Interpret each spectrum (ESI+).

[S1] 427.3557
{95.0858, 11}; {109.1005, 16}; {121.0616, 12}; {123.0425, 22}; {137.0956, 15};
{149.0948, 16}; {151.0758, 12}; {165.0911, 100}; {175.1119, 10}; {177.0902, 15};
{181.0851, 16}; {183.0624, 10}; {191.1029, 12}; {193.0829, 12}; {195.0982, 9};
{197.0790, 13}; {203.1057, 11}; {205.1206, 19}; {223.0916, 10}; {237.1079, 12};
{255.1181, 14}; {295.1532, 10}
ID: Best ion formula, uncertain: C29H47O2+. tR 494 s.

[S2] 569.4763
{83.0867, 34} (C6H11+); {95.0855, 26} (C7H11+); {97.1010, 53} (C7H13+); {109.1012, 36} (C8H13+); {111.1169, 32} (C8H15+);
{121.1012, 36} (C9H13+); {123.1168, 29} (C9H15+); {133.1009, 29} (C10H13+); {135.1165, 50} (C10H15+); {137.0958, 31} (C9H13O+);
{137.1332, 27} (C10H17+); {139.1122, 28} (C9H15O+); {147.1167, 47} (C11H15+); {161.1314, 41}; {165.1278, 35} (C11H17O+);
{179.1423, 33} (C12H19O+); {217.1942, 81} (C16H25+); {235.2058, 87} (C16H27O+); {245.2255, 39} (C18H29+); {253.2166, 100} (C16H29O2+);
{263.2375, 78} (C18H31O+); {281.2466, 46} (C18H33O2+)
ID: Best ion formula, uncertain: C34H65O6+. Another ion of the same compound would help confirm this. tR 496 s.

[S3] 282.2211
{83.0861, 3} (C6H11+); {93.0688, 2}; {109.0652, 3}; {109.1013, 2}; {134.0960, 76} (C9H12N+);
{135.1004, 11}; {165.0872, 2}; {170.0955, 3}; {210.1278, 10} (C15H16N+); {211.1351, 16} (C15H17N+•);
{224.1440, 2}; {282.2211, 100} (precursor)
ID: [M+H]+ of C20H27N; best candidate, uncertain: N-phenyl-4-(2,4,4-trimethylpentan-2-yl)aniline, CC(C)(C)CC(C)(C)c1ccc(Nc2ccccc2)cc1. Class: Benzene and substituted derivatives. tR 496 s.
Possible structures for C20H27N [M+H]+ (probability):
- N-phenyl-4-(2,4,4-trimethylpentan-2-yl)aniline, CC(C)(C)CC(C)(C)c1ccc(Nc2ccccc2)cc1: 0.57
- DBDPA, CC(C)(C)c1ccc(Nc2ccc(C(C)(C)C)cc2)cc1: 0.10
- 4-(2-methylheptan-2-yl)-N-phenylaniline, CCCCCC(C)(C)c1ccc(Nc2ccccc2)cc1: 0.06
- something else: 0.27

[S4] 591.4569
{115.0761, 3} (C6H11O2+); {123.0414, 5} (C5H8NaO2+); {123.0805, 2} (C8H11O+); {137.0591, 3} (C8H9O2+); {181.0840, 4} (C8H14NaO3+);
{193.0818, 2}; {195.0966, 2}; {197.0791, 4} (C8H14NaO4+); {209.0795, 2} (C9H14NaO4+); {237.1066, 3};
{239.1271, 2}; {251.1252, 2} (C12H20NaO4+); {255.1172, 3}; {269.1397, 2} (C14H21O5+); {293.2085, 13} (C16H30NaO3+);
{294.2124, 3}; {307.1510, 2}; {321.2385, 13}; {322.2445, 4}; {329.1548, 3};
{589.4257, 3}; {591.4569, 100} (precursor)
ID: Best ion formula, uncertain: C34H64NaO6+. This scan alone may not settle the call. tR 497 s.
Possible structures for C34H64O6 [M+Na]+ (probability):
- 4,7-di(nonanoyloxy)heptyl nonanoate, CCCCCCCCC(=O)OCCCC(CCCOC(=O)CCCCCCCC)OC(=O)CCCCCCCC: 0.10
- something else: 0.90

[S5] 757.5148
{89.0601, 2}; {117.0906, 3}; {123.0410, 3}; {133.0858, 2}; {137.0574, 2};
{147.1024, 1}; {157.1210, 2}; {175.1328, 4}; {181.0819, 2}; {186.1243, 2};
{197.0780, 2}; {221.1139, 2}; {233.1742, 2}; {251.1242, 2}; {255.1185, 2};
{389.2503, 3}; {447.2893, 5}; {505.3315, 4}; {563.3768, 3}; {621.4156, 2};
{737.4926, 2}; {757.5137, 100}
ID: Fragments with one fitting formula: 147.1024 C7H15O3+, 89.0601 C4H9O2+. Often a marker: 89.0601 (polyethylene glycol unit); isomers are possible. tR 549 s.

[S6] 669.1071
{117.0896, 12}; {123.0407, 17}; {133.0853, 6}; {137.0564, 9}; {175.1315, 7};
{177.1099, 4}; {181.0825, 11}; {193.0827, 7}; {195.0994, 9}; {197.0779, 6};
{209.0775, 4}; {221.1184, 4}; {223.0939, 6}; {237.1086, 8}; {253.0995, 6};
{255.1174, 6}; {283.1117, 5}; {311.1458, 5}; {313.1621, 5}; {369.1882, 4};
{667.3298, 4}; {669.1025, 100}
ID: Unassigned. tR 551 s.

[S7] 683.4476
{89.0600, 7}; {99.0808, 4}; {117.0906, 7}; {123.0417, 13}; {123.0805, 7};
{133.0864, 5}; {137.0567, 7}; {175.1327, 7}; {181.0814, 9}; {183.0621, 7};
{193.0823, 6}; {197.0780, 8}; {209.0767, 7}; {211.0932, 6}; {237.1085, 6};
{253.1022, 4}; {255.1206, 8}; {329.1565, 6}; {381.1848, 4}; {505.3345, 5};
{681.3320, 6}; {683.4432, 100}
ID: Fragments with one fitting formula: 89.0600 C4H9O2+. Often a marker: 89.0600 (polyethylene glycol unit); isomers are possible. tR 551 s.

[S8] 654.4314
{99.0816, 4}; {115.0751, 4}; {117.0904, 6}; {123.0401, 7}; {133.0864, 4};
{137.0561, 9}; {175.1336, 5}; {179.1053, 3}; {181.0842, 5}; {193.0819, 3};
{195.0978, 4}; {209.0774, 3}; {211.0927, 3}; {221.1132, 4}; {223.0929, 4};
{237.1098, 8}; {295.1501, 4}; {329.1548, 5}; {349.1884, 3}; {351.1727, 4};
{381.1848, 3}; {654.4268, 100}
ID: Fragments with one fitting formula: 99.0816 C6H11O+. tR 553 s.

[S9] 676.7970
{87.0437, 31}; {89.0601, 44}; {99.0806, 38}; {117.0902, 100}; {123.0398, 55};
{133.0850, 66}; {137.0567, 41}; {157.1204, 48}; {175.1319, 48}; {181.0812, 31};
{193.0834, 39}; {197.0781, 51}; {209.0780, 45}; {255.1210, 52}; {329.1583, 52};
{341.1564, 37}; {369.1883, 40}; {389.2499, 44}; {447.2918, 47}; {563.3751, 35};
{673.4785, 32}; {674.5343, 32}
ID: Fragments with one fitting formula: 89.0601 C4H9O2+, 87.0437 C4H7O2+. Often a marker: 89.0601 (polyethylene glycol unit); isomers are possible. tR 574 s.

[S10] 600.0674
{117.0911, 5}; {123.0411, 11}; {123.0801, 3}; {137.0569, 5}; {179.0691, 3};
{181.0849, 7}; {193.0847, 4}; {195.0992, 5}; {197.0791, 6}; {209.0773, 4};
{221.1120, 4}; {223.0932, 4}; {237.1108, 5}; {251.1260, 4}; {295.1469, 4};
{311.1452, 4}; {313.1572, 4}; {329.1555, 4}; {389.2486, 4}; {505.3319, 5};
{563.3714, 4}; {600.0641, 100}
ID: Not annotated. tR 574 s.

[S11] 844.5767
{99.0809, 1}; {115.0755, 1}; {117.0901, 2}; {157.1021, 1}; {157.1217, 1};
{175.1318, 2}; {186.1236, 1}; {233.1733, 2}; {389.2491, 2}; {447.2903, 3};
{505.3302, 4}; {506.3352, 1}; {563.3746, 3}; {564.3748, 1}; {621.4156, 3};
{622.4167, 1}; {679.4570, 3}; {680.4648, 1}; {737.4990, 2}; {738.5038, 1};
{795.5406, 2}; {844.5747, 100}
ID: Fragments with one fitting formula: 157.1021 C12H13+. tR 580 s.

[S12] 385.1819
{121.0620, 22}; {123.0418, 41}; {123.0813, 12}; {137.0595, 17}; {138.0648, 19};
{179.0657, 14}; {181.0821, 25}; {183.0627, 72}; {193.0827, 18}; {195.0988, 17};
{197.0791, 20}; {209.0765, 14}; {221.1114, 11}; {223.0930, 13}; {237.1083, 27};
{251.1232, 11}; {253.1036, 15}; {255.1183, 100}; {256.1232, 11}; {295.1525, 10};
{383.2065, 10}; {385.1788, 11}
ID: Best ion formula, uncertain: C17H30NaO8+. tR 628 s.

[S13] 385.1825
{121.0616, 32} (C6H10NaO+); {123.0423, 83} (C5H8NaO2+); {125.0202, 14} (C4H6NaO3+); {137.0578, 23} (C6H10NaO2+); {138.0637, 12};
{163.0736, 13} (C8H12NaO2+); {165.0506, 13}; {179.0663, 17}; {181.0827, 39} (C8H14NaO3+); {183.0618, 55};
{195.0975, 15}; {197.0791, 30} (C8H14NaO4+); {223.0936, 13} (C10H16NaO4+); {237.1072, 24}; {251.0877, 13};
{251.1236, 13}; {253.1066, 13} (C11H18NaO5+); {253.1417, 16} (C12H22NaO4+); {255.1184, 100}; {295.1509, 23} (C14H24NaO5+);
{311.1450, 13}; {383.1686, 13}
ID: Best ion formula, uncertain: C17H30NaO8+. tR 630 s.

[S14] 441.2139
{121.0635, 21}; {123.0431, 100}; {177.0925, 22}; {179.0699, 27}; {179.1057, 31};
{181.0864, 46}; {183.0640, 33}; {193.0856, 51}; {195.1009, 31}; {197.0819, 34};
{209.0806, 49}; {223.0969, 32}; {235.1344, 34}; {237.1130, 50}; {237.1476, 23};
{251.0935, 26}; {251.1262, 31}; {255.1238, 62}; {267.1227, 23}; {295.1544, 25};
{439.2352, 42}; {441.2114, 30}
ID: Precursor loses C6H10O4 to 295.1544. Ranked ion formulas (unconfirmed): C23H29N4O5+ (95% of fragment height). tR 641 s.

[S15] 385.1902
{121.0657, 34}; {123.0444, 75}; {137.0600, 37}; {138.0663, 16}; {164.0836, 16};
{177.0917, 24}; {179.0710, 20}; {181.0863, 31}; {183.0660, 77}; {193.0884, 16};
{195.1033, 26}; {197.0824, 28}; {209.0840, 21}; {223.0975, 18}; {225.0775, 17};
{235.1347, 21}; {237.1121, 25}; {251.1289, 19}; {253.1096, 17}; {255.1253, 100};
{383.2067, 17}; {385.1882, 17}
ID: Probably not a sample metabolite as such: calcium adduct ion, CaC17H33N2O3S+. tR 660 s.

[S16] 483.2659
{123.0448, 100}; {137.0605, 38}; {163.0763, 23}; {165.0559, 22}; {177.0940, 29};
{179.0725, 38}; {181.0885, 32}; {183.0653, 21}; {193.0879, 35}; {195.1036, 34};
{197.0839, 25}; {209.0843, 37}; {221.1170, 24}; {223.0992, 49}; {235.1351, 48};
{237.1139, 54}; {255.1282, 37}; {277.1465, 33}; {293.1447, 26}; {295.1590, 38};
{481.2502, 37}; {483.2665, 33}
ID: Fragments with one fitting formula: 123.0448 C7H7O2+. tR 668 s.

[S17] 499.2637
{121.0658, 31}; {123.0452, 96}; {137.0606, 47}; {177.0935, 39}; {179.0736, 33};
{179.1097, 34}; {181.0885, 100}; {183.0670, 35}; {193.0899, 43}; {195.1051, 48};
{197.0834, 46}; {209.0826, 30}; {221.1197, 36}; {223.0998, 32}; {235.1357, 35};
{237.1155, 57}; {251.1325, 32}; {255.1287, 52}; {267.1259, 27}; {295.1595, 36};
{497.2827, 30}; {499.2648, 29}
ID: Fragments with one fitting formula: 123.0452 C7H7O2+, 121.0658 C8H9O+. tR 671 s.

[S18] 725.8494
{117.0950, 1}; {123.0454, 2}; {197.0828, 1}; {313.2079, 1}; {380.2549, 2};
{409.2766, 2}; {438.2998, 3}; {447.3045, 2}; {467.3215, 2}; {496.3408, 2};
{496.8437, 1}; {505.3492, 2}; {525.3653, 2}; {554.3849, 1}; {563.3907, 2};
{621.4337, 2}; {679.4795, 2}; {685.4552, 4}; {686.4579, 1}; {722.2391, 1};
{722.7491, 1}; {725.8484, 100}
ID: Fragments with one fitting formula: 123.0454 C7H7O2+. tR 672 s.

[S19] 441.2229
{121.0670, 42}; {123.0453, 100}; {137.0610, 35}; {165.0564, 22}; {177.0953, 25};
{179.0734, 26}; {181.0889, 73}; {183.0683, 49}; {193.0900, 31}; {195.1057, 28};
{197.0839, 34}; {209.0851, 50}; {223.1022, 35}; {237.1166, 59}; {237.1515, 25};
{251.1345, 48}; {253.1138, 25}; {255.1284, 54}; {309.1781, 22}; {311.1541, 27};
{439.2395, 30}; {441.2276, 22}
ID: Fragments with one fitting formula: 137.0610 C8H9O2+, 123.0453 C7H7O2+. tR 674 s.

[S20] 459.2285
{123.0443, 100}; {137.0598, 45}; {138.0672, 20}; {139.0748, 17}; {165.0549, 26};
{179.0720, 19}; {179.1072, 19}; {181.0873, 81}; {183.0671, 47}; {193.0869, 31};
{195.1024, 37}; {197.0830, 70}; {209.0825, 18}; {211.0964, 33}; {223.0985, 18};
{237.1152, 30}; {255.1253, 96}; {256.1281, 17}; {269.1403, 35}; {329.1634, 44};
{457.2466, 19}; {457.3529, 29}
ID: Unassigned. tR 720 s.

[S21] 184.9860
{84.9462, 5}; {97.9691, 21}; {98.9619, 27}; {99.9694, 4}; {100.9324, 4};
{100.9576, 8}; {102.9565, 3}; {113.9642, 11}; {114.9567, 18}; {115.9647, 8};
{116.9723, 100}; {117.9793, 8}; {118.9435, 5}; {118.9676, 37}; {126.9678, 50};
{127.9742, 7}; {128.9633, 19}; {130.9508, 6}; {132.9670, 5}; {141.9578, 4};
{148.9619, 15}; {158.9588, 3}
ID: Likely inorganic or metal-containing ion. tR 738 s.

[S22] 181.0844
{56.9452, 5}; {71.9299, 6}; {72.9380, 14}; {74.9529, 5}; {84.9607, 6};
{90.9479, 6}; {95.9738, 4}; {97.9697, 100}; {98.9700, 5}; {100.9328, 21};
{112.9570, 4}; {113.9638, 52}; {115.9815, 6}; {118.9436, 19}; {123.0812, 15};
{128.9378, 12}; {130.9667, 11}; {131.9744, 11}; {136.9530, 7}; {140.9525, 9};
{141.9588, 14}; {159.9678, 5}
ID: Likely inorganic or metal-containing ion. tR 745 s.

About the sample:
Organism or sample type: Mus musculus
Instrument: maXis
Preparation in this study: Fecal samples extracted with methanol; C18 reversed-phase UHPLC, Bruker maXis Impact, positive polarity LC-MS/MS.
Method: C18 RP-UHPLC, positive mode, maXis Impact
Material: feces
Extract: methanol
Data set: SEED Mouse Fecal
Keywords: mouse, fecal, SEED
